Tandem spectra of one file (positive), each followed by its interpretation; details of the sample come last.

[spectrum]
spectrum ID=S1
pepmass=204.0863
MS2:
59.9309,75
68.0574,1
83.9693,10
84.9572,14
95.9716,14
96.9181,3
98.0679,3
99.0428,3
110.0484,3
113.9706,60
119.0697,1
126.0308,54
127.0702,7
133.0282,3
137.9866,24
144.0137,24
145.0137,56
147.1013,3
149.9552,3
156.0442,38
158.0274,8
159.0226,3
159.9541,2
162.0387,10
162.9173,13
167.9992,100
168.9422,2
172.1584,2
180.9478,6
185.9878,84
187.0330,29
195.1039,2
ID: Composition C8H14NO5+; not identified further. This scan alone may not settle the call. Much of the strong signal is not assigned to this ion. Retention time: 1088 s. Collision energy 35.

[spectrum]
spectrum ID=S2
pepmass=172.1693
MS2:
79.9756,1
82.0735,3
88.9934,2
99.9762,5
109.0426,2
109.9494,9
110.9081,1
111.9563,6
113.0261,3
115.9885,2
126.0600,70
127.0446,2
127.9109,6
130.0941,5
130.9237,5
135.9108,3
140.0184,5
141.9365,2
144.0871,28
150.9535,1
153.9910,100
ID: Tentative composition C10H22NO+. Much of the strong signal is not assigned to this ion. Retention time: 1096 s. Collision energy 35.

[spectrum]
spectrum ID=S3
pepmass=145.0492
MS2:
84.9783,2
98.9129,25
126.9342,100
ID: Composition C6H9O4+; not identified further. This scan alone may not settle the call. Much of the strong signal is not assigned to this ion. Retention time: 1067 s. Collision energy 35.

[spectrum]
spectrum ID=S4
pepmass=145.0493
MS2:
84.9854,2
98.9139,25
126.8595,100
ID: Composition C6H9O4+; not identified further. This scan alone may not settle the call. Much of the strong signal is not assigned to this ion. Retention time: 1065 s. Collision energy 35.

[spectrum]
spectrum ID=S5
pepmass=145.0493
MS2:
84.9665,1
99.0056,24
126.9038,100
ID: Tentative composition C6H9O4+. Much of the strong signal is not assigned to this ion. The spectrum may be mixed. Retention time: 1063 s. Collision energy 35.

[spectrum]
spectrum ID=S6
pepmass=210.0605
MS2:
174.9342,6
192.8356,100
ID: Composition C6H12NO7+; not identified further. This scan alone may not settle the call. Much of the strong signal is not assigned to this ion. The spectrum may be mixed. Retention time: 1108 s. Collision energy 35.

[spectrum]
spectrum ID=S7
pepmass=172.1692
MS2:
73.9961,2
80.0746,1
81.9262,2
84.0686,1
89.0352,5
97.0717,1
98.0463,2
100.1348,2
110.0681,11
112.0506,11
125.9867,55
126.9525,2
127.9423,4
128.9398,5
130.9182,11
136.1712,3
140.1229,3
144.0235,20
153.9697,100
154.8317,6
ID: Tentative composition C10H22NO+. Much of the strong signal is not assigned to this ion. The spectrum may be mixed. Retention time: 1070 s. Collision energy 35.

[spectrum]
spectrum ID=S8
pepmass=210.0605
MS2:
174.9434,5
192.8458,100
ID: Composition C6H12NO7+; not identified further. This scan alone may not settle the call. Much of the strong signal is not assigned to this ion. Retention time: 1100 s. Collision energy 35.

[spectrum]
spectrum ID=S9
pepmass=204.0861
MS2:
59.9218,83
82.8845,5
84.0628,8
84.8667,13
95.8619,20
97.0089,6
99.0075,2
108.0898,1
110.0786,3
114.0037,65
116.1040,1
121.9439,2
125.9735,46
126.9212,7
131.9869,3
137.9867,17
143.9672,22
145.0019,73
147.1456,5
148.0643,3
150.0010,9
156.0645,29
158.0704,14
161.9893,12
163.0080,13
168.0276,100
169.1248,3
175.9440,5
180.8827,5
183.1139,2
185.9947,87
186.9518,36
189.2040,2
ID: Tentative composition C8H14NO5+. This scan alone may not settle the call. Much of the strong signal is not assigned to this ion. Retention time: 1062 s. Collision energy 35.

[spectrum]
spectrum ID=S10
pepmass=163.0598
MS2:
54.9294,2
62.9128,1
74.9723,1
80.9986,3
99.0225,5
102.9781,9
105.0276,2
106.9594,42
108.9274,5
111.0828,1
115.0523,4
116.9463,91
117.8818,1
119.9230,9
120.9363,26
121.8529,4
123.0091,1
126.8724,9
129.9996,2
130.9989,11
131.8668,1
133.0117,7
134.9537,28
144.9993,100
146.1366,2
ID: Tentative composition C6H11O5+. Another ion of the same compound would help confirm this. Much of the strong signal is not assigned to this ion. Retention time: 1060 s. Collision energy 35.

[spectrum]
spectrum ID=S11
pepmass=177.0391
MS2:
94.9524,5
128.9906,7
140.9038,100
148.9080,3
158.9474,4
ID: Composition C6H9O6+; not identified further. This scan alone may not settle the call. Much of the strong signal is not assigned to this ion. The spectrum may be mixed. Retention time: 1075 s. Collision energy 35.

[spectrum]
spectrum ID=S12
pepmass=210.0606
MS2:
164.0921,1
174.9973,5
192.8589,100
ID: Composition C6H12NO7+; not identified further. This scan alone may not settle the call. Much of the strong signal is not assigned to this ion. Retention time: 1050 s. Collision energy 35.

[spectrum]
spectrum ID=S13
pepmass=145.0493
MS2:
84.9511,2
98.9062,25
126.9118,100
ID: Composition C6H9O4+; not identified further. This scan alone may not settle the call. Much of the strong signal is not assigned to this ion. Retention time: 1087 s. Collision energy 35.

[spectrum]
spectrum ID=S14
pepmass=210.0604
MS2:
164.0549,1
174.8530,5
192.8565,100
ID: Composition C6H12NO7+; not identified further. This scan alone may not settle the call. Much of the strong signal is not assigned to this ion. Retention time: 1098 s. Collision energy 35.

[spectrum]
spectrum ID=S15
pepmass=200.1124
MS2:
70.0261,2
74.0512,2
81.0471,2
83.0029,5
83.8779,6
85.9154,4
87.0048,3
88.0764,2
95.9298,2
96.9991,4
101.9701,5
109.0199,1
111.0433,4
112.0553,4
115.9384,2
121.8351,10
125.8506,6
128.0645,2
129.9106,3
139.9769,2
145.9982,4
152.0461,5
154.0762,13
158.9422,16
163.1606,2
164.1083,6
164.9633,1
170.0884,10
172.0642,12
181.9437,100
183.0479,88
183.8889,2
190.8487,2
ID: Tentative composition C6H18NO6+. Another ion of the same compound would help confirm this. Much of the strong signal is not assigned to this ion. Retention time: 1066 s. Collision energy 35.

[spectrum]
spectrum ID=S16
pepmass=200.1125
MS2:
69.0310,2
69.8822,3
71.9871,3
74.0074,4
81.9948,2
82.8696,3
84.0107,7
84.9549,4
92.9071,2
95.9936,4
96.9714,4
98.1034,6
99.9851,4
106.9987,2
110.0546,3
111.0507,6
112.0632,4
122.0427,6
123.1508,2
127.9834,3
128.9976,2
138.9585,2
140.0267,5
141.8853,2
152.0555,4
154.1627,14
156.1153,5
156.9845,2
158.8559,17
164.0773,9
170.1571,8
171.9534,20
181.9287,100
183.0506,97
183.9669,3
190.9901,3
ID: Tentative composition C6H18NO6+. Another ion of the same compound would help confirm this. Much of the strong signal is not assigned to this ion. Retention time: 1088 s. Collision energy 35.

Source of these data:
Listed for the study as a whole: Petroselinum crispum, blank sample
Instrument: LTQ-FT (Thermo Fisher Scientific)
This injection: tissue: shoot; cultivar: Paramount; treatment: greenhouse grown; organism: Petroselinum crispum
Study: LC-MS analysis of parsley
